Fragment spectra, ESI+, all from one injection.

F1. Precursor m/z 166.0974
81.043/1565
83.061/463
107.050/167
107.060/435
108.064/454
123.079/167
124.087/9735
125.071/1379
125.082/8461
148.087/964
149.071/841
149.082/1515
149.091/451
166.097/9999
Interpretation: Likely formula C8H11N3O ([M+H]+, ion C8H12N3O+). tR 13.7 min.

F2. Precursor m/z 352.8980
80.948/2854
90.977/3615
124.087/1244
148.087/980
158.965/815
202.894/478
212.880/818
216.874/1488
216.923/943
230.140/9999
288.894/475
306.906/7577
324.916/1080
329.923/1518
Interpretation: Reads as inorganic or metal-containing ion. A better scan would help confirm this. tR 13.7 min.

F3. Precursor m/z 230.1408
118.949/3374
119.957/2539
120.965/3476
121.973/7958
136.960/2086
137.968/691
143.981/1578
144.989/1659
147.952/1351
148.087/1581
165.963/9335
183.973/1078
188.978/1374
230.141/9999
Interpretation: Tentative composition C12H16N5+. This spectrum alone may not be enough to confirm it. Some main peaks are unassigned, so the spectrum may be mixed. tR 13.7 min.

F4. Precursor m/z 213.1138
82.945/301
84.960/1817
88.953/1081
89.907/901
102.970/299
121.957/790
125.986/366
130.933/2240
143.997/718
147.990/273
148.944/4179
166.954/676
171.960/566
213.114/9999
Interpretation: Reads as inorganic or metal-containing ion. tR 13.7 min.

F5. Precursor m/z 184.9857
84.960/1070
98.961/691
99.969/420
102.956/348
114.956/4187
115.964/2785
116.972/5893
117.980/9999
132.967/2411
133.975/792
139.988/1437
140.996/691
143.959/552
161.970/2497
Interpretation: Reads as inorganic or metal-containing ion. tR 13.7 min.

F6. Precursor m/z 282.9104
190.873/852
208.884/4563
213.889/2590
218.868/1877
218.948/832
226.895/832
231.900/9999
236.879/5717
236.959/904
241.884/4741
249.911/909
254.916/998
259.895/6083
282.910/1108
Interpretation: Reads as inorganic or metal-containing ion. tR 13.8 min.

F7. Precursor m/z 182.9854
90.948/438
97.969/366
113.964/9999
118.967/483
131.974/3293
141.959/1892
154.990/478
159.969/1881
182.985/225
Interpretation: Reads as inorganic or metal-containing ion. tR 13.8 min.

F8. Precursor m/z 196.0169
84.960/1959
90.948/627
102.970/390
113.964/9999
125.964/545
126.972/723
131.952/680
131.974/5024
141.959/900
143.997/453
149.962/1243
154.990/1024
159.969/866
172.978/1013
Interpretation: Reads as inorganic or metal-containing ion. tR 13.8 min.

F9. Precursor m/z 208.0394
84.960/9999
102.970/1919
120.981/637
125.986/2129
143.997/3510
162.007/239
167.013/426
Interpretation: Probably not a sample metabolite as such: calcium adduct ion, CaC7H10N3O2+. tR 13.8 min.

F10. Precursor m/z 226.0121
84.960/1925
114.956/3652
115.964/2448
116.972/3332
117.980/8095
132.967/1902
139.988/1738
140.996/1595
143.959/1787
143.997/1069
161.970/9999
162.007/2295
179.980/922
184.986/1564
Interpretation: Reads as inorganic or metal-containing ion. tR 13.8 min.

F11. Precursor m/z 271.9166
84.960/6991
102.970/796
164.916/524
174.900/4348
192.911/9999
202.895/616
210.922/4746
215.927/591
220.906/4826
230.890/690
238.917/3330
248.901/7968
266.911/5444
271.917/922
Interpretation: Reads as inorganic or metal-containing ion. tR 13.8 min.

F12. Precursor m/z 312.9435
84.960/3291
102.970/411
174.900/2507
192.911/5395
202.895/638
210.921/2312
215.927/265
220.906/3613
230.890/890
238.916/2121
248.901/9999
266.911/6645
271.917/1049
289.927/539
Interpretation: Reads as inorganic or metal-containing ion. tR 13.8 min.

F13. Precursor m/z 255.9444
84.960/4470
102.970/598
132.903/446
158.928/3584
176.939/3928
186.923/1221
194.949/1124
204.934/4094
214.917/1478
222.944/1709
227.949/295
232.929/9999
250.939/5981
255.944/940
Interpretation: Reads as inorganic or metal-containing ion. tR 13.8 min.

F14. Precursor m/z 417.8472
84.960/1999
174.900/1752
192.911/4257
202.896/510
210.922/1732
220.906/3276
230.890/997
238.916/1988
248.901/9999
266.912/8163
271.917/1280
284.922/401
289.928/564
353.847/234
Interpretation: Reads as inorganic or metal-containing ion. tR 13.8 min.

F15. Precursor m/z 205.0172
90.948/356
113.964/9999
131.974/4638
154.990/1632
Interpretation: Reads as inorganic or metal-containing ion. tR 13.8 min.

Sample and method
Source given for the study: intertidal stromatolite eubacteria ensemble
Mass spectrometer: Q Exactive
Preparation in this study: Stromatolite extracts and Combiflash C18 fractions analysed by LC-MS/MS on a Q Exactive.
Setting: intertidal pool
Dataset: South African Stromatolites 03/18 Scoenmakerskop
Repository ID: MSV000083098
